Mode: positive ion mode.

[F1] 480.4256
large:
89.0598; 133.0860; 71.0859 [C5H11+]; 57.0704 [C4H9+]; 199.1692 [C12H23O2+]; 85.1013 [C6H13+]; 200.1728
medium:
171.1380 [C10H19O2+]; 463.4001 [C26H55O6+ (loss of NH3)]; 239.1490 [C10H23O6+]; 172.1414; 81.0701 [C6H9+]; 95.0857 [C7H11+]; 97.1012 [C7H13+]; 83.0857 [C6H11+]; 69.0703 [C5H9+]; 177.1122; 109.1012 [C8H13+]
Assignment: [M+NH4]+ of C26H54O6; a weak lead is CCCCCCCCCCCCCOCC(C)OCC(C)OCC(C)OCCOCCO or something close to it. Class: Organooxygen compounds. A better scan would help confirm this. Confidence 0.51. Elutes at 358 s.
Chance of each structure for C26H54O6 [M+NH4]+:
- CCCCCCCCCCCCCOCC(C)OCC(C)OCC(C)OCCOCCO (28%)
- CCCCCCCCCCCCCCOCC(C)OCC(C)OCCOCCOCCO (4%)
- other (68%)

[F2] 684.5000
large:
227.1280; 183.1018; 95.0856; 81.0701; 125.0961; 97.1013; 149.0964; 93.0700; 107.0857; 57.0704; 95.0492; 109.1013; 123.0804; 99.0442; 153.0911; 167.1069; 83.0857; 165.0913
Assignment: Fragments with one fitting formula: 109.1013 C8H13+, 107.0857 C8H11+, 99.0442 C5H7O2+, 97.1013 C7H13+, 95.0856 C7H11+, 93.0700 C7H9+, 83.0857 C6H11+, 81.0701 C6H9+, 57.0704 C4H9+. Ranked ion formulas (unconfirmed): C45H66NO4+, score 0.17. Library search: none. Elutes at 357 s.

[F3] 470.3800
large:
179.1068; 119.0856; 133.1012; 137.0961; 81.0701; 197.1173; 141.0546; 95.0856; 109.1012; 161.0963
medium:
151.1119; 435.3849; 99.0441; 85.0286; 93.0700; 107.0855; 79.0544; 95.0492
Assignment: Fragments with one fitting formula: 151.1119 C10H15O+, 119.0856 C9H11+, 109.1012 C8H13+, 107.0855 C8H11+, 95.0856 C7H11+, 95.0492 C6H7O+, 93.0700 C7H9+, 85.0286 C4H5O2+, 81.0701 C6H9+, 79.0544 C6H7+. No confident formula. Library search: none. Elutes at 356 s.

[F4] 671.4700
large:
125.0961; 227.1279 [C12H19O4+]; 97.1012 [C7H13+]; 189.1121 [C9H17O4+]; 83.0857 [C6H11+]; 95.0855 [C7H11+]; 81.0701 [C6H9+]; 87.0442 [C4H7O2+]; 107.0855 [C8H11+]; 397.2214 [C21H33O7+]; 57.0704 [C4H9+]; 109.1012 [C8H13+]; 67.0546 [C5H7+]; 415.2335 [C21H35O8+]; 483.3680 [C28H51O6+ (loss of C9H16O4)]; 93.0698 [C7H9+]
medium:
55.0548 [C4H7+]; 135.0805
Assignment: Ion formula probably C37H67O10+. Elutes at 355 s.

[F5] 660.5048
large:
125.0961; 189.1122 [C9H17O4+]; 97.1013 [C7H13+]; 227.1279 [C12H19O4+]; 387.2381 [C20H35O7+]; 369.2275; 483.3683 [C28H51O6+ (loss of C8H19NO3)]; 313.2731 [C19H37O3+]; 83.0857 [C6H11+]; 455.3731 [C27H51O5+]; 95.0856 [C7H11+]; 245.1383 [C12H21O5+]; 81.0701 [C6H9+]; 57.0704 [C4H9+]; 107.0856 [C8H11+]; 625.4684 [C36H65O8+ (loss of H2O + NH3)]; 55.0548 [C4H7+]
medium:
71.0859 [C5H11+]
Assignment: Ion formula probably C36H70NO9+. Elutes at 358 s.

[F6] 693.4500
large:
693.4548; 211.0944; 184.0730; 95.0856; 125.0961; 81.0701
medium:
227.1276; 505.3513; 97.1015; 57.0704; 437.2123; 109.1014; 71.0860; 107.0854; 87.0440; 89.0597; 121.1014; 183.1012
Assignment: Fragments with one fitting formula: 109.1014 C8H13+, 107.0854 C8H11+, 97.1015 C7H13+, 95.0856 C7H11+, 89.0597 C4H9O2+, 87.0440 C4H7O2+, 81.0701 C6H9+, 71.0860 C5H11+, 57.0704 C4H9+. Commonly read as 89.0597 (polyethylene glycol unit), though other structures fit. No confident formula. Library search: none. Elutes at 355 s.

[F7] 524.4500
large:
89.0598; 133.0860; 81.0701 [C6H9+]; 71.0859 [C5H11+]; 57.0704 [C4H9+]; 87.0442 [C4H7O2+]; 205.0859; 95.0856 [C7H11+]; 85.1013 [C6H13+]; 109.1013 [C8H13+]
medium:
95.0492 [C6H7O+]; 83.0857 [C6H11+]; 97.1013 [C7H13+]; 131.0704 [C6H11O3+]; 69.0701 [C5H9+]; 93.0701 [C7H9+]; 99.0441 [C5H7O2+]; 121.1014
Assignment: Likely formula C28H58O7 ([M+NH4]+, ion C28H62NO7+). A better scan would help confirm this. Confidence 0.86. Elutes at 358 s.
Chance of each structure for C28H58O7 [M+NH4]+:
- CCCCCCCCCCCCCCCCOCCOCCOCCOCCOCCOCCO (39%)
- other (61%)

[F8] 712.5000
large:
227.1279 [C12H19O4+]; 213.1121 [C11H17O4+]; 95.0855 [C7H11+]; 149.0962; 163.1118 [C11H15O+]; 81.0701 [C6H9+]; 93.0699 [C7H9+]; 439.2326 [C23H35O8+]; 151.1117 [C10H15O+]; 123.0804; 107.0853 [C8H11+]; 133.1012; 95.0492 [C6H7O+]; 125.0962; 167.1069 [C10H15O2+]; 83.0858 [C6H11+]; 99.0440 [C5H7O2+]; 111.0807 [C7H11O+]
Assignment: Likely formula C39H66O10 ([M+NH4]+, ion C39H70NO10+). Confidence 0.80. Elutes at 357 s.

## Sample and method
Species: Homo sapiens
MS platform: Q Exactive
Sample: material: vagina; clinical group: healthy; method: C18 positive ESI, Q Exactive; extract: ethanol-water (9:1)
Project: Amerindians UrbanizationGradient
Tags: feces, urine, skin, urban
